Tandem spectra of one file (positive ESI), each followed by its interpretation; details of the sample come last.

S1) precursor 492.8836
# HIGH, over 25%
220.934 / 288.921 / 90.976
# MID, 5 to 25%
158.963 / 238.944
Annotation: Reads as inorganic or metal-containing ion. Estimated probability 0.80. tR 35 s.

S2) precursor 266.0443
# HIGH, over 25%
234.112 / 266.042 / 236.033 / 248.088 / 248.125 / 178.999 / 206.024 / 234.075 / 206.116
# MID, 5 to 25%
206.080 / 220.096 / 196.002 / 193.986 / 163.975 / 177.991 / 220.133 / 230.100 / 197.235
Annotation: Neutral losses: CH2O to 236.033, C2H4O2 to 206.024. tR 52 s.

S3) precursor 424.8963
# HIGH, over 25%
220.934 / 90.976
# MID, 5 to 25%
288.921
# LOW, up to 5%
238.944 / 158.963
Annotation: Reads as inorganic or metal-containing ion. This scan alone may not settle the call. Estimated probability 0.77. tR 34 s.

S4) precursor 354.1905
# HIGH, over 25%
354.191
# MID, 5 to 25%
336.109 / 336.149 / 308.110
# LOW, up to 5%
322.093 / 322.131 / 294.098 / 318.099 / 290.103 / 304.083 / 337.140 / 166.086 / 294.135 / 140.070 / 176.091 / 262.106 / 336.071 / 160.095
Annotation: By mass alone: 166.086 C9H12NO2+, 140.070 C7H10NO2+. tR 57 s.

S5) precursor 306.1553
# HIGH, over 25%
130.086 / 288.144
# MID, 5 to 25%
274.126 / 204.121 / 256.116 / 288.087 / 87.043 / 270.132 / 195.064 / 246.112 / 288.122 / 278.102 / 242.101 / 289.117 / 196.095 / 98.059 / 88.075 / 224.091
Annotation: Neutral losses: H2O to 288.144. By mass alone: 130.086 C6H12NO2+, 88.075 C4H10NO+, 87.043 C4H7O2+. tR 59 s.

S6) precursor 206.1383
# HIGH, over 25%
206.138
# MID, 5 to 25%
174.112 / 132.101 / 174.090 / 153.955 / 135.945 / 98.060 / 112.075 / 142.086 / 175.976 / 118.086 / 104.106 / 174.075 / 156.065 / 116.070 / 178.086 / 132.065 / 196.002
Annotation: Ion C9H20NO4+, likely [M+H]+ of C9H19NO4; structure open. Estimated probability 0.77. tR 52 s.
Fragment ions: 206.138 C9H20NO4+ precursor | 174.112 C8H16NO3+ (loss of CH4O) | 142.086 C7H12NO2+ (loss of C2H8O2) | 132.101 C6H14NO2+ (loss of C3H6O2) | 132.065 C5H10NO3+ (loss of C4H10O) | 118.086 C5H12NO2+ (loss of C4H8O2) | 116.070 C5H10NO2+ (loss of C4H10O2) | 112.075 C6H10NO+ (loss of C3H10O3) | 104.106 C5H14NO+ (loss of C4H6O3) | 98.060 C5H8NO+ (loss of C4H12O3)

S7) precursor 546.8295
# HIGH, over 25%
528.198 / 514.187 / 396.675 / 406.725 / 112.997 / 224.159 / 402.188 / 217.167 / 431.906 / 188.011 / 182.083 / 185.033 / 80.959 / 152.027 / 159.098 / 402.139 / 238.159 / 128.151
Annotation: Reads as inorganic or metal-containing ion. This scan alone may not settle the call. Estimated probability 0.78. tR 36 s.

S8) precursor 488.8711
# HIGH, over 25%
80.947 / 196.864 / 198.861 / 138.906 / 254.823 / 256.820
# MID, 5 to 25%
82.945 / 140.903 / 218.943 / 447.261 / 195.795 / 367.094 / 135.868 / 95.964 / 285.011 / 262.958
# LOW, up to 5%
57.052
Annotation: Reads as inorganic or metal-containing ion. Estimated probability 0.80. tR 36 s.

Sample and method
Source given for the study: environmental samples
Mass spectrometer: Q Exactive
Material: deep seawater dissolved organic matter
Setting: Station M, Pacific, deep water (>500 m)
Project: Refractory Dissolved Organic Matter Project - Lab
